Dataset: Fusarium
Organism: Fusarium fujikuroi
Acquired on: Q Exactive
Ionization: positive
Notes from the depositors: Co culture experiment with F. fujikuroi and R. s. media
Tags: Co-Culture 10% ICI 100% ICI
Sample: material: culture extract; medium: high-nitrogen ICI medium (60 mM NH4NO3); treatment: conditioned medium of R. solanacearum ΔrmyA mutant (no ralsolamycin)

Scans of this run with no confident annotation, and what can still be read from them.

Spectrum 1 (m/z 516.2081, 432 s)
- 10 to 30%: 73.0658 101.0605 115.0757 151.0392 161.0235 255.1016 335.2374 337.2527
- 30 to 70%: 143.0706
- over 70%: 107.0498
By mass alone: 101.0605 C5H9O2+, 73.0658 C4H9O+. No confident formula. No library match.

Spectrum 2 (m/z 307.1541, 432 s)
- 10 to 30%: 73.0658 [C4H9O+] 101.0605 [C5H9O2+] 115.0758 [C6H11O2+] 129.0552 [C6H9O3+] 171.1019 [C9H15O3+] 173.0811 [C8H13O4+] 187.0969 [C9H15O4+]
- 30 to 70%: 105.0705 [C8H9+] 143.0706
- over 70%: 121.0653 [C8H9O+]
Likely formula C17H22O5 ([M+H]+, ion C17H23O5+).

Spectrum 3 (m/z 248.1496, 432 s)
- up to 10%: 73.0658 [C4H9O+] 81.0708 115.0758 [C6H11O2+] 125.0604 144.0740 157.0863
- 10 to 30%: 69.0709 [C5H9+] 86.0609 105.0705 [C8H9+]
- over 70%: 143.0707
Tentative composition C11H22NO5+.

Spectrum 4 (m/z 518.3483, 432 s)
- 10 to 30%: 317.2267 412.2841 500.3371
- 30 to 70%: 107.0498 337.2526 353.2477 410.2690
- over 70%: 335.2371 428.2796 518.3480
No confident formula. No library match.

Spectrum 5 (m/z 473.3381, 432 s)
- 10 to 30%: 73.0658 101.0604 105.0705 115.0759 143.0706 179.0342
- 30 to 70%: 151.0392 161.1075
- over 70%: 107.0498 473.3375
Tentative formulas, best first: C28H45N2O4+ (86% of fragment height). Assuming C28H45N2O4+: fragment formulas: 179.0342 C9H7O4+, 161.1075 C10H13N2+, 151.0392 C8H7O3+, 115.0759 C6H11O2+, 107.0498 C7H7O+, 105.0705 C8H9+, 101.0604 C5H9O2+, 73.0658 C4H9O+. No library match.

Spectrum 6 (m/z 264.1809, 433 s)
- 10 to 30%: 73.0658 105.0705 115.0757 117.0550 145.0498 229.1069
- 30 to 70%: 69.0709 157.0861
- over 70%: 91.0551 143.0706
Tentative formulas, best first: C12H26NO5+ (77% of fragment height). Top candidate: [M+NH4]+ of C12H22O5. Assuming C12H26NO5+: fragment formulas: 145.0498 C6H9O4+, 117.0550 C5H9O3+, 115.0757 C6H11O2+, 105.0705 C8H9+, 91.0551 C7H7+, 73.0658 C4H9O+, 69.0709 C5H9+. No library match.

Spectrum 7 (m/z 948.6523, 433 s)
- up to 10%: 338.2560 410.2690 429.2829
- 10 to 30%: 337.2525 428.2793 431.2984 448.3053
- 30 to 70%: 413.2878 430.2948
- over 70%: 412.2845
Likely glycocholic acid, CC(CCC(=O)NCC(=O)O)C1CCC2C3C(O)CC4CC(O)CCC4(C)C3CC(O)C12C or a close isomer (C26H43NO6, [2M+NH4]+). Another ion of the same compound would help confirm this.

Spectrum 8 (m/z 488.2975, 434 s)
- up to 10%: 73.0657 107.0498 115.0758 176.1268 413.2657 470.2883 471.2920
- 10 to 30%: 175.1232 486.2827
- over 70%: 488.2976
Ion formula C26H43NNaO6+; adduct and structure open.

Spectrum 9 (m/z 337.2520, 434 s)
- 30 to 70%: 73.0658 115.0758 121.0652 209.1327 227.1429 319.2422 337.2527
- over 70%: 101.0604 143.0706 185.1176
Precursor loses H2O to 319.2422. By mass alone: 101.0604 C5H9O2+, 73.0658 C4H9O+. No confident formula. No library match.

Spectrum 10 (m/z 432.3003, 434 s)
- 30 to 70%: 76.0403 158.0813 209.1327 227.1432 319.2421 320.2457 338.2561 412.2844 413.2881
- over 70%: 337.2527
Tentative composition C26H40NO4+. The selected precursor is its M+2 isotope peak.

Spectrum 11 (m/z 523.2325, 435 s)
- 10 to 30%: 115.0758 [C6H11O2+] 143.0707 485.1989 487.2128 [C30H31O6+ (loss of 2 H2O)] 502.2083 504.2160 [C30H32O7+•]
- 30 to 70%: 505.2234 [C30H33O7+ (loss of H2O)] 506.2251 521.2205
- over 70%: 523.2331 [C30H35O8+ (precursor)]
Tentative composition C30H35O8+.

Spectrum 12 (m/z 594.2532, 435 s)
- 10 to 30%: 159.1171 [C12H15+] 185.1327 [C14H17+] 319.2422 [C24H31+] 336.1602 [C21H22NO3+] 337.2530 [C24H33O+] 412.2851
- 30 to 70%: 130.1595 [C8H20N+] 172.0607 [C7H10NO4+] 214.0712 [C9H12NO5+]
- over 70%: 196.0609 [C9H10NO4+]
Likely formula C29H39NO12 ([M+H]+, ion C29H40NO12+).

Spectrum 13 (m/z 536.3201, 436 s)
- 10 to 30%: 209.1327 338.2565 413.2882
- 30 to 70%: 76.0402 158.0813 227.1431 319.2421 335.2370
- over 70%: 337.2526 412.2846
By mass alone: 76.0402 C2H6NO2+. Tentative formulas, best first: C27H47NNaO8+ (100% of fragment height). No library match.

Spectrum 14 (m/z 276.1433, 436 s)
- up to 10%: 97.0655 [C6H9O+] 115.0758 [C6H11O2+] 129.0550 [C6H9O3+] 144.0741 174.0552 [C10H8NO2+] 261.1849
- 10 to 30%: 73.0658 [C4H9O+] 101.0604 [C5H9O2+] 219.1745
- over 70%: 143.0707
Tentative composition C12H22NO6+. The call may need more than this one scan.

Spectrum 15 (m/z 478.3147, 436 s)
- 10 to 30%: 317.2269 [C24H29+]
- 30 to 70%: 143.0706 161.0235 [C9H5O3+] 197.0813 [C10H13O4+] 337.2530 [C24H33O+] 424.2852 [C27H38NO3+ (loss of 3 H2O)] 426.3008
- over 70%: 90.0559 [C3H8NO2+] 107.0498 [C7H7O+] 335.2371 [C24H31O+]
Likely formula C27H43NO6 ([M+H]+, ion C27H44NO6+).

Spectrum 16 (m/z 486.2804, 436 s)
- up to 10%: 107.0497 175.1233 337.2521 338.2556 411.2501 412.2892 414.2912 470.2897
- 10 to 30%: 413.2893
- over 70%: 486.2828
Tentative composition C26H41NNaO6+. Another ion of the same compound would help confirm this.

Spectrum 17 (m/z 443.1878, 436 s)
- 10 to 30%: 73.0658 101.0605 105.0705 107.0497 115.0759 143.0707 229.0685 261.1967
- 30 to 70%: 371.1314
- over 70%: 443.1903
By mass alone: 105.0705 C8H9+, 101.0605 C5H9O2+, 73.0658 C4H9O+. No confident formula. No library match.

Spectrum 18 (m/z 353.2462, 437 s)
- up to 10%: 73.0659 [C4H9O+] 101.0604 [C5H9O2+] 105.0705 [C8H9+] 115.0758 [C6H11O2+] 122.0686 143.0706 255.0842 335.2366 [C24H31O+ (loss of H2O)]
- 10 to 30%: 353.2473 [C24H33O2+ (precursor)]
- over 70%: 121.0653 [C8H9O+]
Tentative composition C24H33O2+. The call may need more than this one scan.

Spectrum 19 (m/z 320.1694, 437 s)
- up to 10%: 97.1020 121.0652 [C8H9O+] 144.0740 145.0862 250.0166
- 10 to 30%: 73.0658 [C4H9O+] 101.0605 [C5H9O2+] 105.0706 [C8H9+]
- 30 to 70%: 115.0758 [C6H11O2+]
- over 70%: 143.0706
Likely formula C14H22O7 ([M+NH4]+, ion C14H26NO7+).

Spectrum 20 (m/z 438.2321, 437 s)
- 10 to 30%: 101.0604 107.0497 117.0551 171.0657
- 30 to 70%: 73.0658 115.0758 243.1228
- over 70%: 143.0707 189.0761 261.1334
By mass alone: 117.0551 C5H9O3+, 101.0604 C5H9O2+, 73.0658 C4H9O+. Tentative formulas, best first: C23H36NO5S+ (91% of fragment height). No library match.

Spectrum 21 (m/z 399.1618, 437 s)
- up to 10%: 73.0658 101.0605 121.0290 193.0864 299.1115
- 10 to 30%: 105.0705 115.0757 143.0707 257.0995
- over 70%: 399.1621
By mass alone: 105.0705 C8H9+, 101.0605 C5H9O2+, 73.0658 C4H9O+. Tentative formulas, best first: C23H27O4S+ (96% of fragment height); C17H28NaO9+ (100% of fragment height). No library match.

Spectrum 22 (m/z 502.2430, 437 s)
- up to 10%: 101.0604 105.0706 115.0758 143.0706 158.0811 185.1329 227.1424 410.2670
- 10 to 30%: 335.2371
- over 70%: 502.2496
By mass alone: 105.0706 C8H9+, 101.0604 C5H9O2+. No confident formula. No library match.

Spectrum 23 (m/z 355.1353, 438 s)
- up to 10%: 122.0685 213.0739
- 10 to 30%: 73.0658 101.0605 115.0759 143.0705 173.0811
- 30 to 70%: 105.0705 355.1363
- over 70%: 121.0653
By mass alone: 105.0705 C8H9+, 101.0605 C5H9O2+, 73.0658 C4H9O+. Tentative formulas, best first: C12H23N2O10+ (79% of fragment height). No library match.

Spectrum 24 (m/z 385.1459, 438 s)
- up to 10%: 73.0658 [C4H9O+] 115.0757 [C6H11O2+] 121.0652 [C8H9O+] 143.0706 243.0840 [C9H16NaO6+] 285.0946 [C11H18NaO7+]
- 10 to 30%: 88.0766 101.0605 [C5H9O2+] 105.0706 [C8H9+]
- over 70%: 385.1464 [C16H26NaO9+ (precursor)]
Likely formula C16H26O9 ([M+Na]+, ion C16H26NaO9+). Another ion of the same compound would help confirm this.

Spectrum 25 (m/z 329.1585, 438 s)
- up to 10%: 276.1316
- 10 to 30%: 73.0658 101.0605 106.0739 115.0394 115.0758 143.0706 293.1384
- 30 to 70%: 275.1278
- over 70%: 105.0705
Precursor loses 2 H2O to 293.1384, 3 H2O to 275.1278. Tentative formulas, best first: C16H25O7+ (84% of fragment height). Top candidate: [M+H]+ of C16H24O7. Assuming C16H25O7+: fragments: 293.1384 C16H21O5+, 275.1278 C16H19O4+, 115.0758 C6H11O2+, 115.0394 C5H7O3+, 105.0705 C8H9+, 101.0605 C5H9O2+, 73.0658 C4H9O+. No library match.

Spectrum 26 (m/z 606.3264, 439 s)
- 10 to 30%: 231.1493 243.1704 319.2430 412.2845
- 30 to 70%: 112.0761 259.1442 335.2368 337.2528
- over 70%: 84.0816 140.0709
By mass alone: 84.0816 C5H10N+. Commonly read as 84.0816 (lysine or pipecolate immonium), though other structures fit. No confident formula. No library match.

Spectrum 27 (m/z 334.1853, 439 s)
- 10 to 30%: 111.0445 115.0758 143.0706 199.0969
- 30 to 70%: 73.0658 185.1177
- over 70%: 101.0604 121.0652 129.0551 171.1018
Tentative formulas, best first: C15H28NO7+ (90% of fragment height). Assuming C15H28NO7+: fragment formulas: 199.0969 C10H15O4+, 185.1177 C10H17O3+, 171.1018 C9H15O3+, 129.0551 C6H9O3+, 121.0652 C8H9O+, 115.0758 C6H11O2+, 111.0445 C6H7O2+, 101.0604 C5H9O2+, 73.0658 C4H9O+. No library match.

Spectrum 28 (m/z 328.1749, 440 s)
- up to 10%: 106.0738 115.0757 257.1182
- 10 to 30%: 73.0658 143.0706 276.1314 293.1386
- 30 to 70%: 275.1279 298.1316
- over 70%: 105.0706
Precursor loses H2O + NH3 to 293.1386. Tentative formulas, best first: C16H26NO6+ (79% of fragment height). Assuming C16H26NO6+: peaks explained: 298.1316 C14H20NO6+, 293.1386 C16H21O5+, 275.1279 C16H19O4+, 257.1182 C16H17O3+, 115.0757 C6H11O2+, 105.0706 C8H9+, 73.0658 C4H9O+. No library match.

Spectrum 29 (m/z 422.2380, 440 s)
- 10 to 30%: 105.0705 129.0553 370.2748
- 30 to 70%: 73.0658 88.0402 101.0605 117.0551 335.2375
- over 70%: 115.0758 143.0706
Tentative formulas, best first: C19H36NO9+ (83% of fragment height). Assuming C19H36NO9+: assigned ions: 129.0553 C6H9O3+, 117.0551 C5H9O3+, 115.0758 C6H11O2+, 105.0705 C8H9+, 101.0605 C5H9O2+, 73.0658 C4H9O+. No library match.

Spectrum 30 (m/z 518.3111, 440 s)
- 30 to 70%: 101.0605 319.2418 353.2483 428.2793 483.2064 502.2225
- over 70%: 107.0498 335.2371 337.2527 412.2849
By mass alone: 101.0605 C5H9O2+. Tentative formulas, best first: C29H44NO7+ (76% of fragment height). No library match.

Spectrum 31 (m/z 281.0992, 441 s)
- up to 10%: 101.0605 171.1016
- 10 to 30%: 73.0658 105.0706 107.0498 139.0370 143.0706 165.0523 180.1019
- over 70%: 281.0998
By mass alone: 107.0498 C7H7O+, 105.0706 C8H9+, 101.0605 C5H9O2+, 73.0658 C4H9O+. No confident formula. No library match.

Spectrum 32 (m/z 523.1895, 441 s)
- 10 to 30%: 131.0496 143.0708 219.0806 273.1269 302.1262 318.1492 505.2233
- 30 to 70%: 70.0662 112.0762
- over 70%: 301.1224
By mass alone: 70.0662 C4H8N+. Commonly read as 70.0662 (proline immonium), though other structures fit. No confident formula. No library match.

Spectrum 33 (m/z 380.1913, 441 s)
- up to 10%: 101.0240 [C4H5O3+] 101.0604 [C5H9O2+] 144.0739 245.1017 [C11H17O6+]
- 10 to 30%: 73.0658 [C4H9O+] 115.0758 [C6H11O2+] 129.0552 [C6H9O3+] 204.0951
- over 70%: 143.0707 203.0917 [C9H15O5+]
Likely formula C16H26O9 ([M+NH4]+, ion C16H30NO9+).

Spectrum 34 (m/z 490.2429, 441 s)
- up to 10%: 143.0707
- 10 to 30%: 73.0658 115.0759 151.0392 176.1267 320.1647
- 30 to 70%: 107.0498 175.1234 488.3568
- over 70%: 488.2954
By mass alone: 73.0658 C4H9O+. No confident formula. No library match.
